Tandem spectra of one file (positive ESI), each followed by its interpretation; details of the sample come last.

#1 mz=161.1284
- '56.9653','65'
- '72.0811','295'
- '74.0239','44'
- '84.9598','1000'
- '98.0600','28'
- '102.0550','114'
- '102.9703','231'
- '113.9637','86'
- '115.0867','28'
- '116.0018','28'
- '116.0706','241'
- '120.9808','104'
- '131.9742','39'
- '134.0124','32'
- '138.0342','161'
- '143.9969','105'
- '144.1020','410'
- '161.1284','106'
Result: Precursor loses NH3 to 144.1020, C2H7N to 116.0706, C3H9N to 102.0550. Ion formula C7H17N2O2+; adduct and structure open. Much of the strong signal is not assigned to this ion. Eluted at 0.4 min.

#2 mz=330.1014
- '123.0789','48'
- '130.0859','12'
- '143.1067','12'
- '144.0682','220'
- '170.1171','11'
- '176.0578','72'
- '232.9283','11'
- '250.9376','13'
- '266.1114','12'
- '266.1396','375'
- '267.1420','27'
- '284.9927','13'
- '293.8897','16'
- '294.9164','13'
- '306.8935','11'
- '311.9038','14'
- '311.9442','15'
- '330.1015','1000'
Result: No confident formula. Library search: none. Eluted at 0.7 min.

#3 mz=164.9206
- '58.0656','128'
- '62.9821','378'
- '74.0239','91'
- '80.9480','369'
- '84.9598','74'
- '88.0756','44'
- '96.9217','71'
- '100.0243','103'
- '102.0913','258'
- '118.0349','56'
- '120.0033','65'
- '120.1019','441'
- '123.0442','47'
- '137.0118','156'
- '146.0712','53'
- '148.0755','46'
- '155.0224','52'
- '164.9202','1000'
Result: No confident formula. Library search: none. Eluted at 0.3 min.

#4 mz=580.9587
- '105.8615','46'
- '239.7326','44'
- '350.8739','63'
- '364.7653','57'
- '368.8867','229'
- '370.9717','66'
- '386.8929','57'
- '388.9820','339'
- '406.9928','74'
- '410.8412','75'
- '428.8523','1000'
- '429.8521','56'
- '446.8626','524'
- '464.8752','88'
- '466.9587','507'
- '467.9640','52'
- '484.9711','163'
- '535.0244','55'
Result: Likely inorganic or metal-containing ion. Eluted at 0.6 min.

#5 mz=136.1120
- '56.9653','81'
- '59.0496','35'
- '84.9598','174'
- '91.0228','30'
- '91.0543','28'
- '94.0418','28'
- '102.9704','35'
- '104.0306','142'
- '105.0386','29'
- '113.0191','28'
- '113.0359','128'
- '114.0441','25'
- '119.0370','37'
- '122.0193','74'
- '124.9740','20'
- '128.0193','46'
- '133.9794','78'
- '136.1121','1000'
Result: Precursor loses C2H7N to 91.0543. Ion formula probably C9H14N+. Eluted at 0.4 min.

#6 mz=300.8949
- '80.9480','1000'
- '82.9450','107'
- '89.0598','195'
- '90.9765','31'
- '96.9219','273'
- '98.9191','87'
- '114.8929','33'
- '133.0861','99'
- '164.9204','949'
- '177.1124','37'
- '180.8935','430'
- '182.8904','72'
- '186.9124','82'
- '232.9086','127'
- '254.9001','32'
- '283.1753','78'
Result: Likely inorganic or metal-containing ion. Eluted at 0.2 min.

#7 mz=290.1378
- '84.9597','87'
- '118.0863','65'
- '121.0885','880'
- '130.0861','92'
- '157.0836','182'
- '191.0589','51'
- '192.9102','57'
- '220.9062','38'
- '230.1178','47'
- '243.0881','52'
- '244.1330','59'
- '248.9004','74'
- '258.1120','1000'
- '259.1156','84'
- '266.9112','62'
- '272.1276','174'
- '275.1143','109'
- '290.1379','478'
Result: Precursor loses H2O to 272.1276, CH4O to 258.1120. By mass alone: 130.0861 C6H12NO2+, 118.0863 C5H12NO2+. Candidate ion formulas, none certain: C16H20NO4+ (59% of fragment height). The first would be C16H19NO4 as [M+H]+. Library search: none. Eluted at 0.6 min.

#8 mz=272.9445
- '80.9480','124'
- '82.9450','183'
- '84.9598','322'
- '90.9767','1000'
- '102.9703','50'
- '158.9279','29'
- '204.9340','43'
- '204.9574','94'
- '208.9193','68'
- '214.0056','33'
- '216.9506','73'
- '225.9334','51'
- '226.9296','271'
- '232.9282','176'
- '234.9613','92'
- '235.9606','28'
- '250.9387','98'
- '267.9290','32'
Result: Likely inorganic or metal-containing ion. Eluted at 0.3 min.

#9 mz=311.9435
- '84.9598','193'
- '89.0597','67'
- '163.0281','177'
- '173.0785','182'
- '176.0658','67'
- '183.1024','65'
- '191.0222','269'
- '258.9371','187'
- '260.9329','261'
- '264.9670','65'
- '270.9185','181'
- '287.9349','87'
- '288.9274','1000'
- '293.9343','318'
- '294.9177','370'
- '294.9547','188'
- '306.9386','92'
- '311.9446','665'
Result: Likely inorganic or metal-containing ion. Eluted at 0.4 min.

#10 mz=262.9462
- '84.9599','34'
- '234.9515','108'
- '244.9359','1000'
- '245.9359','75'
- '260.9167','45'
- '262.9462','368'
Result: Likely inorganic or metal-containing ion. Eluted at 0.1 min.

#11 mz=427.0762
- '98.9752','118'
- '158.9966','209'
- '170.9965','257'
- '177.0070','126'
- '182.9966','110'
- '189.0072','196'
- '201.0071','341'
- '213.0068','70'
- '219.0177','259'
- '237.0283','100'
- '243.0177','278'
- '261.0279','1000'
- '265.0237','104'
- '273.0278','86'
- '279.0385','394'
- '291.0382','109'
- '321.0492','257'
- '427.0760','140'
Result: Likely metal adduct ion. Eluted at 0.3 min.

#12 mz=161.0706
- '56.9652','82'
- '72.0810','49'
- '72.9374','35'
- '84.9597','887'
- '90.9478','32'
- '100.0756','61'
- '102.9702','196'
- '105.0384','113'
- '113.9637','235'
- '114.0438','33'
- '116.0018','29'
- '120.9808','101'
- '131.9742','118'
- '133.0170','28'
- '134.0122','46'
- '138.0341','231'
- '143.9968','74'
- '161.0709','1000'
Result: No confident formula. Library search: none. Eluted at 0.5 min.

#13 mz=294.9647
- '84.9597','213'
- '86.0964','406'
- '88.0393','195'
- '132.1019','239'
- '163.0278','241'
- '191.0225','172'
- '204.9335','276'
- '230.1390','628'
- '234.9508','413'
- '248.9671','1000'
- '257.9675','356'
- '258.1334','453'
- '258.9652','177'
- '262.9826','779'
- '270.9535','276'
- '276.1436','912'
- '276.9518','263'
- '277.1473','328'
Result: By mass alone: 88.0393 C3H6NO2+, 86.0964 C5H12N+. No confident formula. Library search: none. Eluted at 0.4 min.

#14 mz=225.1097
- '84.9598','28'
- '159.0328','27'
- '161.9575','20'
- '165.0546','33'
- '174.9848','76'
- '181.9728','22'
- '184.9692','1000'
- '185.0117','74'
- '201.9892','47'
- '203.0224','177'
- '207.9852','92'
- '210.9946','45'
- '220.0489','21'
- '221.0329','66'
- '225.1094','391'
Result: Ion formula probably C10H18NaO4+. Another ion of the same compound would help confirm this. Much of the strong signal is not assigned to this ion. Eluted at 0.6 min.

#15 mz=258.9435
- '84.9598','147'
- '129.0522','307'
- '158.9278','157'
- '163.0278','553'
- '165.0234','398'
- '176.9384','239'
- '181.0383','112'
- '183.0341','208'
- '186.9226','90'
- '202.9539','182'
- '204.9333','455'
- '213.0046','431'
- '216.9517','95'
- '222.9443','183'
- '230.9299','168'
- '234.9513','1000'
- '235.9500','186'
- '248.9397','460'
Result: Likely inorganic or metal-containing ion. Eluted at 0.3 min.

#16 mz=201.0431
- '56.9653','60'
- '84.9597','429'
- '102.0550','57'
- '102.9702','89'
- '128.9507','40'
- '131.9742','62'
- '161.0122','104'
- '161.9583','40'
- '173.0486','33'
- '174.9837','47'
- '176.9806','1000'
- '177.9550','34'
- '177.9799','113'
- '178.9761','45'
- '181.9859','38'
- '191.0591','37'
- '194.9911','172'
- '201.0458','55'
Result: Likely calcium adduct ion: CaC7H13O4+. Eluted at 0.7 min.

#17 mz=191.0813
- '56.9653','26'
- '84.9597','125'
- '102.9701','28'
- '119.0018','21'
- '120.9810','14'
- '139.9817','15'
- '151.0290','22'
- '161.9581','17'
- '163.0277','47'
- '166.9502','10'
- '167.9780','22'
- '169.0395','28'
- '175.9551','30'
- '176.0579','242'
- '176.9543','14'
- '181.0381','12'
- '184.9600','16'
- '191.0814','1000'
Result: C10H11N2O2+; most likely C10H10N2O2 as [M+H]+. No structure assigned. Eluted at 0.7 min.

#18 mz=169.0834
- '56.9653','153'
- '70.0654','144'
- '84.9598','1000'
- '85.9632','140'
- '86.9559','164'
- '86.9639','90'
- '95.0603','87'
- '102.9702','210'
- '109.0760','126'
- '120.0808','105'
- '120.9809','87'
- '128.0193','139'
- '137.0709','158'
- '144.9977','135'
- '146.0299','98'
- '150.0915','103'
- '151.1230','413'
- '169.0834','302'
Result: By mass alone: 137.0709 C7H9N2O+, 109.0760 C6H9N2+, 95.0603 C5H7N2+. No confident formula. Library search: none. Eluted at 0.5 min.

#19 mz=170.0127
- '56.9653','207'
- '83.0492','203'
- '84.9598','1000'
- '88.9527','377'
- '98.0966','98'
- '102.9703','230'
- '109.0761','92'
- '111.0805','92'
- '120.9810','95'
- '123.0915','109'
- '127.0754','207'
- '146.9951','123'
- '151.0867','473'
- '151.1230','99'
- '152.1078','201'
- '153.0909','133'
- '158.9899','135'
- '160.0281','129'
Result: No confident formula. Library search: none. Eluted at 0.4 min.

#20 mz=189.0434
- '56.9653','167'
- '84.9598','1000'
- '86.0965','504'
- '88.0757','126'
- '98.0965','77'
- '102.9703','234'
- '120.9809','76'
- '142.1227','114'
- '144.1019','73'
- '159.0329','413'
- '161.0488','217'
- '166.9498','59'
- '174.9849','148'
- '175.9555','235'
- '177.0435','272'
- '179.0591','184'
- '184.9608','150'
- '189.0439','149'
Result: Likely calcium adduct ion: CaC6H13O4+. Eluted at 0.4 min.

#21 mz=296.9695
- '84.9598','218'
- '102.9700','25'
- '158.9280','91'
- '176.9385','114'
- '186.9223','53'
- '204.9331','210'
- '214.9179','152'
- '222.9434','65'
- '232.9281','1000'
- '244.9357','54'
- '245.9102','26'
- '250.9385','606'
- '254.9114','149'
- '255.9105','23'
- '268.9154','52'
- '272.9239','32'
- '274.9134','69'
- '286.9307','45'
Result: Likely inorganic or metal-containing ion. Eluted at 0.2 min.

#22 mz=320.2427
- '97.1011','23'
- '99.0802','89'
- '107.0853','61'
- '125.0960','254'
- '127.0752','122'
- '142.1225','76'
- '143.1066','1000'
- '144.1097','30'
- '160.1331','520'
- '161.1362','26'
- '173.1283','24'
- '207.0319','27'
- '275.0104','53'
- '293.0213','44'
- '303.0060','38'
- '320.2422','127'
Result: By mass alone: 160.1331 C8H18NO2+, 143.1066 C8H15O2+, 99.0802 C6H11O+. Candidate ion formulas, none certain: C16H34NO5+ (74% of fragment height). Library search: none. Eluted at 0.6 min.

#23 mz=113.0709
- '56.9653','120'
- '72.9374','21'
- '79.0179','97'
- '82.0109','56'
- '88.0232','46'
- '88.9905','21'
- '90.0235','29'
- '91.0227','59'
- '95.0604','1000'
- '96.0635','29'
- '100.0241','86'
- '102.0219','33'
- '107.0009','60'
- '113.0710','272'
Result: Precursor loses H2O to 95.0604. C5H9N2O+; most likely C5H8N2O as [M+H]+. No structure assigned. A better scan would help confirm this. Eluted at 0.3 min.

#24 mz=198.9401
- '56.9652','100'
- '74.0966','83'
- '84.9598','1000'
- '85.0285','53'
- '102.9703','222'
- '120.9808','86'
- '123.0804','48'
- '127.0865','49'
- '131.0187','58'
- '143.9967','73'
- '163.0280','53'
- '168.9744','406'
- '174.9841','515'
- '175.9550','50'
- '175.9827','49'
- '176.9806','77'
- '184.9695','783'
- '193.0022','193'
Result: Likely inorganic or metal-containing ion. Eluted at 0.3 min.

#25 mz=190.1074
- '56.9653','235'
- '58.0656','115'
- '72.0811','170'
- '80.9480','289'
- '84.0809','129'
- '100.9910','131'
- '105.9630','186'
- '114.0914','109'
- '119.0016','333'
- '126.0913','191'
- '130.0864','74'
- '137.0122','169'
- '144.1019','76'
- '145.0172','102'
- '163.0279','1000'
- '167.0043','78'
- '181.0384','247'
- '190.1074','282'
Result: Precursor loses CH2O2 + H2O to 126.0913, C5H8O4 to 58.0656. Peaks explained: 126.0913 C7H12NO+, 72.0811 C4H10N+. Ion formula C8H16NO4+; adduct and structure open. Much of the strong signal is not assigned to this ion. Eluted at 0.3 min.

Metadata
MS platform: Q Exactive
Study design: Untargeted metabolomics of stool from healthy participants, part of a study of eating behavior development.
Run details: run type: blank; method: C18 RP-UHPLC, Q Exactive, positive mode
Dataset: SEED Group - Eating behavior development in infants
Tags: Metabolomics
Repository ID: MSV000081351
